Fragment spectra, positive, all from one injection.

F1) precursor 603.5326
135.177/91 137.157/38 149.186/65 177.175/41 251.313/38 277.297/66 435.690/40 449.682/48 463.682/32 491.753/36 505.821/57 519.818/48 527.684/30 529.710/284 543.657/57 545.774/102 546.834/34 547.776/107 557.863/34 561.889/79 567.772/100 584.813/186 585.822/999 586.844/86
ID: The ion is C39H71O4+. This scan alone may not settle the call. tR 4016 s.

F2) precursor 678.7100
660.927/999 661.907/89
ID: Reads as inorganic or metal-containing ion. This scan alone may not settle the call. Estimated probability 0.77. tR 4014 s.

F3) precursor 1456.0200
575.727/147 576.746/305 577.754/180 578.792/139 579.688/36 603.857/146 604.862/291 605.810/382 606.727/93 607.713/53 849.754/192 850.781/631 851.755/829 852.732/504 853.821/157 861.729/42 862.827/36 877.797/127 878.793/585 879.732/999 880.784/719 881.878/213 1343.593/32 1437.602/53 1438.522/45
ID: Ion formula probably C81H149O17P2+. This ion alone may not settle the call. Much of the strong signal is not assigned to this ion. tR 4019 s.

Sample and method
Organism or sample type: Homo sapiens
Instrument: LTQ Orbitrap Velos
Preparation in this study: MPLEx chloroform/methanol extraction of cell monolayers; lipid (organic) phase analysed by LC-MS/MS on an LTQ Orbitrap Velos, positive mode, HSS T3 column.
Sample: material: primary human airway epithelial cells; treatment: icMERS-CoV infection; time: 36 h; method: lipidomics LC-MS/MS positive mode, HSS T3 column, LTQ Orbitrap Velos
Title: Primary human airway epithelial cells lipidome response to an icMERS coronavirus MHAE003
